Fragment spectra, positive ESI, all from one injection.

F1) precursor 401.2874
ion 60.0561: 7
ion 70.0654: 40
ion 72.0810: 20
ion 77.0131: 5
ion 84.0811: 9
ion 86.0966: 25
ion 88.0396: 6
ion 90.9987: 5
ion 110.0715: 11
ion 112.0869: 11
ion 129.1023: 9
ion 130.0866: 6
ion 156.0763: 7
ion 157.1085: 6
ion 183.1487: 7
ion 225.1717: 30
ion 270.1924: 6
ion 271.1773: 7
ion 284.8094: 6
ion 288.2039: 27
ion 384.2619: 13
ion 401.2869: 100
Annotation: Likely isoleucylleucylarginine, CCC(C)C(N)C(=O)NC(CC(C)C)C(=O)NC(CCCN=C(N)N)C(=O)O or a close isomer (C18H36N6O4, [M+H]+). Class: Polypeptides. Estimated probability 0.90. Retention time: 2.1 min.
Peak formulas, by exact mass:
  70.0654 C4H8N+
  72.0810 C4H10N+
  77.0131 C4HN2+
  84.0811 C5H10N+
  86.0966 C5H12N+
  88.0396 C3H6NO2+
  110.0715 C5H8N3+
  112.0869 C5H10N3+
  129.1023 C6H13N2O+
  130.0866 C6H12NO2+
  156.0763 C6H10N3O2+
  157.1085 C6H13N4O+
  183.1487 C10H19N2O+
  225.1717 C11H21N4O+
  270.1924 C12H24N5O2+
  271.1773 C12H23N4O3+
  288.2039 C12H26N5O3+
  384.2619 C18H34N5O4+ (NH3 lost)
  401.2869 C18H37N6O4+ precursor

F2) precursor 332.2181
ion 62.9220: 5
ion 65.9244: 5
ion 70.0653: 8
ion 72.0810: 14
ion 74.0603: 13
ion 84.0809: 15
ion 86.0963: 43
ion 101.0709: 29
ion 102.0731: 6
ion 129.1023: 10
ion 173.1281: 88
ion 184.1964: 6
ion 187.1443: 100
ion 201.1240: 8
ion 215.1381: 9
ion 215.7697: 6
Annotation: Ion C15H30N3O5+, likely [M+H]+ of C15H29N3O5; structure open. Estimated probability 0.95. Retention time: 2.1 min.
Possible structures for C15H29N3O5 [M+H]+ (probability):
  Thr-Val-Leu, CC(C)CC(NC(=O)C(NC(=O)C(N)C(C)O)C(C)C)C(=O)O: 0.20
  Thr-Val-Ile, CCC(C)C(NC(=O)C(NC(=O)C(N)C(C)O)C(C)C)C(=O)O: 0.14
  something else: 0.66
Peak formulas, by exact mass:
  70.0653 C4H8N+
  72.0810 C4H10N+
  74.0603 C3H8NO+
  84.0809 C5H10N+
  86.0963 C5H12N+
  101.0709 C4H9N2O+
  129.1023 C6H13N2O+
  173.1281 C8H17N2O2+
  187.1443 C9H19N2O2+
  201.1240 C9H17N2O3+
  215.1381 C10H19N2O3+

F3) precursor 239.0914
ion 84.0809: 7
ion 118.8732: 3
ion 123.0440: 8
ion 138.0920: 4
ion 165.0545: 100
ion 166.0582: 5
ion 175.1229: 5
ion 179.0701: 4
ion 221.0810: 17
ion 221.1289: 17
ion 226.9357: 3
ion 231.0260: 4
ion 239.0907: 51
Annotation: Ion C12H15O5+, likely [M+H]+ of C12H14O5; structure open. A better scan would help confirm this. Estimated probability 0.72. Retention time: 2.2 min.
Peak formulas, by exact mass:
  123.0440 C7H7O2+
  165.0545 C9H9O3+ (C3H6O2 lost)
  179.0701 C10H11O3+ (C2H4O2 lost)
  221.0810 C12H13O4+ (H2O lost)
  239.0907 C12H15O5+ precursor

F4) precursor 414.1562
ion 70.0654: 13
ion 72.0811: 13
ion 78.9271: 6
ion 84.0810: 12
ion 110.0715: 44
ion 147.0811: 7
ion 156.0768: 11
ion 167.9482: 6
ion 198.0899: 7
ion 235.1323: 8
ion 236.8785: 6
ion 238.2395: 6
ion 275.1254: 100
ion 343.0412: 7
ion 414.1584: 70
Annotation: By mass alone: 156.0768 C6H10N3O2+, 110.0715 C5H8N3+, 84.0810 C5H10N+, 72.0811 C4H10N+, 70.0654 C4H8N+. Possible markers: 110.0715 (histidine immonium). Formula candidates: C23H20N5O3+ (76% of fragment height). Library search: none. Retention time: 2.0 min.

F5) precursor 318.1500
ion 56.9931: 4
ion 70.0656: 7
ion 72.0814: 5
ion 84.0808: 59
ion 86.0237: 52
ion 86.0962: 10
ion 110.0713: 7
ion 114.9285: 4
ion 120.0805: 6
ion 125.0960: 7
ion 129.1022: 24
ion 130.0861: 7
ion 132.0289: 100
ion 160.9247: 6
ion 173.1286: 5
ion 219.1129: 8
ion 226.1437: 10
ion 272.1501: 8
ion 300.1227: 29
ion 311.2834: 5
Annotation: By mass alone: 173.1286 C8H17N2O2+, 130.0861 C6H12NO2+, 129.1022 C6H13N2O+, 125.0960 C8H13O+, 120.0805 C8H10N+, 110.0713 C5H8N3+, 86.0962 C5H12N+, 86.0237 C3H4NO2+, 84.0808 C5H10N+, 72.0814 C4H10N+, 70.0656 C4H8N+. Possible markers: 84.0808 (lysine or pipecolate immonium). No formula scored well. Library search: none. Retention time: 2.2 min.

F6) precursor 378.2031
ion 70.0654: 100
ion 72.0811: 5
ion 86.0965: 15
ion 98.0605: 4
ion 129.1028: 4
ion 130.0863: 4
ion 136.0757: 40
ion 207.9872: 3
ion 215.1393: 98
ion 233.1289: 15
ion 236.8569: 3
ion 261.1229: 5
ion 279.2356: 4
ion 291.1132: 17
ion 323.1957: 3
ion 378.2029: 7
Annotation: Tentatively Tyr-Pro-Val, CC(C)C(NC(=O)C1CCCN1C(=O)C(N)Cc1ccc(O)cc1)C(=O)O or a related isomer (C19H27N3O5, [M+H]+). Class: Carboxylic acids and derivatives. Estimated probability 0.69. Retention time: 2.2 min.
Possible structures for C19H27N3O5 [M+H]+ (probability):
  Tyr-Pro-Val, CC(C)C(NC(=O)C1CCCN1C(=O)C(N)Cc1ccc(O)cc1)C(=O)O: 0.69
  something else: 0.31
Peak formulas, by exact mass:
  70.0654 C4H8N+
  72.0811 C4H10N+
  86.0965 C5H12N+
  98.0605 C5H8NO+
  129.1028 C6H13N2O+
  136.0757 C8H10NO+
  215.1393 C10H19N2O3+
  233.1289 C13H17N2O2+
  261.1229 C14H17N2O3+
  378.2029 C19H28N3O5+ precursor

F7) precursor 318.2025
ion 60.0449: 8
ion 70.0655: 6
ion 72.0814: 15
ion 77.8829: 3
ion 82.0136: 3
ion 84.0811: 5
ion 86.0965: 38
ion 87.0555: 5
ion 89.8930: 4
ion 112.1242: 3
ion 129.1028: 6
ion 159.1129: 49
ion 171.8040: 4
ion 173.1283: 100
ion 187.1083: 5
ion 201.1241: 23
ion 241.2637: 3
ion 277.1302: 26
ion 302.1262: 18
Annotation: Tentatively Ser-Val-Leu, CC(C)CC(NC(=O)C(NC(=O)C(N)CO)C(C)C)C(=O)O or a related isomer (C14H27N3O5, [M+H]+). Class: Carboxylic acids and derivatives. Estimated probability 0.51. Retention time: 2.1 min.
Possible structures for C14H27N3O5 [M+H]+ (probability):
  Ser-Val-Ile, CCC(C)C(NC(=O)C(NC(=O)C(N)CO)C(C)C)C(=O)O: 0.20
  Ser-Val-Leu, CC(C)CC(NC(=O)C(NC(=O)C(N)CO)C(C)C)C(=O)O: 0.15
  Ser-Leu-Val, CC(C)CC(NC(=O)C(N)CO)C(=O)NC(C(=O)O)C(C)C: 0.07
  something else: 0.58
Peak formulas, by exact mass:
  60.0449 C2H6NO+
  70.0655 C4H8N+
  72.0814 C4H10N+
  84.0811 C5H10N+
  86.0965 C5H12N+
  87.0555 C3H7N2O+
  129.1028 C6H13N2O+
  159.1129 C7H15N2O2+
  173.1283 C8H17N2O2+
  187.1083 C8H15N2O3+
  201.1241 C9H17N2O3+

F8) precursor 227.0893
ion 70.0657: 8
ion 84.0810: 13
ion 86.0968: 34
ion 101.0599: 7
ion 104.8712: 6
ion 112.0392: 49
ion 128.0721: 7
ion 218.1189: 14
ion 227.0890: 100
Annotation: By mass alone: 101.0599 C5H9O2+, 84.0810 C5H10N+, 70.0657 C4H8N+. Possible markers: 84.0810 (lysine or pipecolate immonium), 70.0657 (proline immonium). No formula scored well. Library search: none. Retention time: 2.1 min.

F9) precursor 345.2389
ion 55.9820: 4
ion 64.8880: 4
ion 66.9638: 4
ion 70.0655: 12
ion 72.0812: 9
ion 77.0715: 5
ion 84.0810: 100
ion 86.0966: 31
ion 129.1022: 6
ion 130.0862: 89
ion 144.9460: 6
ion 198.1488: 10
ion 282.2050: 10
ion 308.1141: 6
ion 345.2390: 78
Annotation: Ion C17H33N2O5+, likely [M+H]+ of C17H32N2O5; structure open. Estimated probability 0.81. Retention time: 2.0 min.
Possible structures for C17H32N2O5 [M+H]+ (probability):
  NCCCCC(NC(=O)CCCCCCCCCC(=O)O)C(=O)O (in silico): 0.15
  something else: 0.85
Peak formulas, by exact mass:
  70.0655 C4H8N+
  72.0812 C4H10N+
  77.0715 C2H9N2O+
  84.0810 C5H10N+
  86.0966 C5H12N+
  129.1022 C6H13N2O+
  130.0862 C6H12NO2+
  198.1488 C11H20NO2+
  345.2390 C17H33N2O5+ precursor

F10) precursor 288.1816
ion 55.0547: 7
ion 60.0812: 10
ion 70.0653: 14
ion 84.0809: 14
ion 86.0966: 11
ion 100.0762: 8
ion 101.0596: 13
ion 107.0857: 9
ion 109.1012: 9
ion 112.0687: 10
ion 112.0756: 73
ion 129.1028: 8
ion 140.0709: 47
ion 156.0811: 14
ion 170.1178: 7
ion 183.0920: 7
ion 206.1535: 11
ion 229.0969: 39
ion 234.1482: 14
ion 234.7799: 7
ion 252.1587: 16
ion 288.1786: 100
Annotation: By mass alone: 170.1178 C9H16NO2+, 140.0709 C7H10NO2+, 129.1028 C6H13N2O+, 112.0756 C6H10NO+, 109.1012 C8H13+, 107.0857 C8H11+, 101.0596 C5H9O2+, 100.0762 C5H10NO+, 86.0966 C5H12N+, 84.0809 C5H10N+, 70.0653 C4H8N+, 60.0812 C3H10N+, 55.0547 C4H7+. Possible markers: 84.0809 (lysine or pipecolate immonium), 70.0653 (proline immonium). No formula scored well. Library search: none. Retention time: 2.0 min.

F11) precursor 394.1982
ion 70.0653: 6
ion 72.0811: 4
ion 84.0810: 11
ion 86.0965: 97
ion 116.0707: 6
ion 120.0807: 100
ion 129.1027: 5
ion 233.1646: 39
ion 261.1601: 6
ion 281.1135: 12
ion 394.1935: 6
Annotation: Tentatively Ile-Phe-Asp, CCC(C)C(N)C(=O)NC(Cc1ccccc1)C(=O)NC(CC(=O)O)C(=O)O or a related isomer (C19H27N3O6, [M+H]+). Estimated probability 0.52. Retention time: 2.2 min.
Possible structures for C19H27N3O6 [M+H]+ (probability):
  Ile-Phe-Asp, CCC(C)C(N)C(=O)NC(Cc1ccccc1)C(=O)NC(CC(=O)O)C(=O)O: 0.52
  Leu-Phe-Asp, CC(C)CC(N)C(=O)NC(Cc1ccccc1)C(=O)NC(CC(=O)O)C(=O)O: 0.09
  something else: 0.39
Peak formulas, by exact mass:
  70.0653 C4H8N+
  84.0810 C5H10N+
  86.0965 C5H12N+
  116.0707 C5H10NO2+
  120.0807 C8H10N+
  129.1027 C6H13N2O+
  233.1646 C14H21N2O+
  261.1601 C15H21N2O2+
  281.1135 C13H17N2O5+
  394.1935 C19H28N3O6+ precursor

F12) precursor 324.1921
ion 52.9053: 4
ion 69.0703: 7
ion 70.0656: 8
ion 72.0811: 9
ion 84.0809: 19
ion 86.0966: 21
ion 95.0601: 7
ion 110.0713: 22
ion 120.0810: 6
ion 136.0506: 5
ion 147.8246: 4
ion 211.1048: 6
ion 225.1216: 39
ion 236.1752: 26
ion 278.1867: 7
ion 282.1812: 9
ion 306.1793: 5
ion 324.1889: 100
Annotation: Mass differences fit C2H2O to 282.1812, CH2O2 to 278.1867. By mass alone: 120.0810 C8H10N+, 110.0713 C5H8N3+, 95.0601 C5H7N2+, 86.0966 C5H12N+, 84.0809 C5H10N+, 72.0811 C4H10N+, 70.0656 C4H8N+, 69.0703 C5H9+. Possible markers: 120.0810 (phenylalanine immonium), 110.0713 (histidine immonium), 86.0966 (leucine or isoleucine immonium). No formula scored well. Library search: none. Retention time: 2.2 min.

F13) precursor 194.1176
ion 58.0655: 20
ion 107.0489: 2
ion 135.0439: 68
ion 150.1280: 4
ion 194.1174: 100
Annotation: Tentatively (4-carboxyphenyl)methyl-trimethylazanium, C[N+](C)(C)Cc1ccc(C(=O)O)cc1 or a related isomer (C11H16NO2, [M]+). Estimated probability 0.52. Retention time: 2.1 min.
Possible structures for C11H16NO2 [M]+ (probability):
  (4-carboxyphenyl)methyl-trimethylazanium, C[N+](C)(C)Cc1ccc(C(=O)O)cc1: 0.49
  (3-carboxyphenyl)methyl-trimethylazanium, C[N+](C)(C)Cc1cccc(C(=O)O)c1: 0.06
  something else: 0.45
Peak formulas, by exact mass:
  58.0655 C3H8N+
  135.0439 C8H7O2+ (C3H9N lost)
  150.1280 C10H16N+ (CO2 lost)
  194.1174 C11H16NO2+ precursor

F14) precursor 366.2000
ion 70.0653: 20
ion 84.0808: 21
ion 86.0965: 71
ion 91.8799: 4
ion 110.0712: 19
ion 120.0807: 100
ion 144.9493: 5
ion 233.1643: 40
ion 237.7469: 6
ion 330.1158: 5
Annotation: Tentatively Phe-Leu-Ser, CC(C)CC(NC(=O)C(N)Cc1ccccc1)C(=O)NC(CO)C(=O)O or a related isomer (C18H27N3O5, [M+H]+). Class: Polypeptides. Estimated probability 0.52. Retention time: 2.2 min.
Possible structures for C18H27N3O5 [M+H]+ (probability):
  Phe-Ile-Ser, CCC(C)C(NC(=O)C(N)Cc1ccccc1)C(=O)NC(CO)C(=O)O: 0.17
  Phe-Leu-Ser, CC(C)CC(NC(=O)C(N)Cc1ccccc1)C(=O)NC(CO)C(=O)O: 0.17
  Leu-Phe-Ser, CC(C)CC(N)C(=O)NC(Cc1ccccc1)C(=O)NC(CO)C(=O)O: 0.03
  something else: 0.63
Peak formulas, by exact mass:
  70.0653 C4H8N+
  84.0808 C5H10N+
  86.0965 C5H12N+
  110.0712 C5H8N3+
  120.0807 C8H10N+
  233.1643 C14H21N2O+

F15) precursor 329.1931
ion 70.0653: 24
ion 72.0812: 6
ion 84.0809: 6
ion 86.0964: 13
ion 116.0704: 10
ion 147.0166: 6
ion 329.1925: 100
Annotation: By mass alone: 116.0704 C5H10NO2+, 86.0964 C5H12N+, 84.0809 C5H10N+, 72.0812 C4H10N+, 70.0653 C4H8N+. Possible markers: 86.0964 (leucine or isoleucine immonium), 84.0809 (lysine or pipecolate immonium), 70.0653 (proline immonium). No formula scored well. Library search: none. Retention time: 2.0 min.

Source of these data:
Source: Mus musculus
MS platform: Q Exactive
Sample: extract: methanol-water (1:1); method: C18 reverse phase, positive mode, Q Exactive; material: stool; latitude and longitude as deposited: 42.06 N, 87.67 W; strain: C57BL/6N; time: necropsy; sleep: sleep deprivation; treatment: MV
Dataset: ONR Primary - Stool
